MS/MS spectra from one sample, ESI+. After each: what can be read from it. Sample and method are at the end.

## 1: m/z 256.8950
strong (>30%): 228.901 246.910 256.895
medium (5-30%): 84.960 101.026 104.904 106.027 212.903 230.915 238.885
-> Likely inorganic or metal-containing ion. Estimated probability 0.80. Retention 0.3 min.

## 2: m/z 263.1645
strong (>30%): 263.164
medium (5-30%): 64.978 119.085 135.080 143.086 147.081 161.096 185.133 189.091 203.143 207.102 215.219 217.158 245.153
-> Composition C16H23O3+; not identified further. Estimated probability 1.00. Retention 4.4 min.
Chance of each structure for C16H22O3 [M+H]+: CCC=CCC1=C(CC=CCCC(=O)O)CCC1=O 16% | iso-A82775C, C=C(C)C=C=C1CC(O)C2OC2(CC=C(C)C)C1O 7% | not listed 77%
Peak formulas, by exact mass: 263.164: C16H23O3+ (precursor) | 245.153: C16H21O2+ loss of H2O | 217.158: C15H21O+ loss of CH2O2 | 207.102: C12H15O3+ loss of C4H8 | 203.143: C14H19O+ loss of C2H4O2 | 189.091: C12H13O2+ loss of C4H10O | 185.133: C14H17+ loss of C2H6O3 | 161.096: C11H13O+ | 147.081: C10H11O+ | 143.086: C11H11+ | 135.080: C9H11O+ | 119.085: C9H11+

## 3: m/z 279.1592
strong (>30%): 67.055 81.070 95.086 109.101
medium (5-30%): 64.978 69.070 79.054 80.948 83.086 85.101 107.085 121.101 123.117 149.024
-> C16H23O4+; most likely C16H22O4 as [M+H]+. No structure assigned. This scan alone may not settle the call. Estimated probability 0.92. Retention 6.8 min.
Peak formulas, by exact mass: 149.024: C8H5O3+ | 123.117: C9H15+ | 121.101: C9H13+ | 109.101: C8H13+ | 107.085: C8H11+ | 95.086: C7H11+ | 85.101: C6H13+ | 83.086: C6H11+ | 81.070: C6H9+ | 79.054: C6H7+ | 69.070: C5H9+ | 67.055: C5H7+

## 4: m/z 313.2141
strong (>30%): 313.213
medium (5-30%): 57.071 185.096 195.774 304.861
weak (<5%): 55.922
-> Composition C19H30NaO2+; not identified further. This ion alone may not settle the call. Retention 6.8 min.

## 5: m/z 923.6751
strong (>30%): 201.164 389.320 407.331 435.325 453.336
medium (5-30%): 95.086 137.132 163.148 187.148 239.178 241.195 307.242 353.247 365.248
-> By mass alone: 163.148 C12H19+, 137.132 C10H17+, 95.086 C7H11+. No confident formula. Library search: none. Retention 6.9 min.

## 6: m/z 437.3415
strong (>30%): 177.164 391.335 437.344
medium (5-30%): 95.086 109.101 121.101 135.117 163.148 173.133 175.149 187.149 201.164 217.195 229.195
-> [M+H-H2O]+ of C30H46O3; best candidate, uncertain: Betulonic acid, C=C(C)C1CCC2(C(=O)O)CCC3(C)C(CCC4C5(C)CCC(=O)C(C)(C)C5CCC43C)C12. Likely class: Prenol lipids. Estimated probability 0.60. Retention 8.2 min.
Chance of each structure for C30H46O3 [M+H-H2O]+: Betulonic acid, C=C(C)C1CCC2(C(=O)O)CCC3(C)C(CCC4C5(C)CCC(=O)C(C)(C)C5CCC43C)C12 60% | 3-Hydroxy-11-ursen-28,13-olide, CC1CCC23CCC4(C)C5(C)CCC6C(C)(C)C(O)CCC6(C)C5C=CC4(OC2=O)C3C1C 7% | 3alpha-hydroxyolean-11,13(18)-dien-28-oic acid, CC1(C)CCC2(C(=O)O)CCC3(C)C(=C2C1)C=CC1C2(C)CCC(O)C(C)(C)C2CCC13C 7% | Mudanpinoic acid A, CC1(C)CCC2(C(=O)O)CC=C3C4(C)CCC5C(C)(C)C(O)CCC5(C)C4CC4CC34C2C1 3% | not listed 23%
Peak formulas, by exact mass: 437.344: C30H45O2+ (precursor) | 391.335: C29H43+ loss of CH2O2 | 229.195: C17H25+ | 217.195: C16H25+ | 201.164: C15H21+ | 187.149: C14H19+ | 177.164: C13H21+ | 175.149: C13H19+ | 173.133: C13H17+ | 163.148: C12H19+ | 135.117: C10H15+ | 121.101: C9H13+ | 109.101: C8H13+ | 95.086: C7H11+

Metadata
Source given for the study: environmental samples
Instrument: Q Exactive
Preparation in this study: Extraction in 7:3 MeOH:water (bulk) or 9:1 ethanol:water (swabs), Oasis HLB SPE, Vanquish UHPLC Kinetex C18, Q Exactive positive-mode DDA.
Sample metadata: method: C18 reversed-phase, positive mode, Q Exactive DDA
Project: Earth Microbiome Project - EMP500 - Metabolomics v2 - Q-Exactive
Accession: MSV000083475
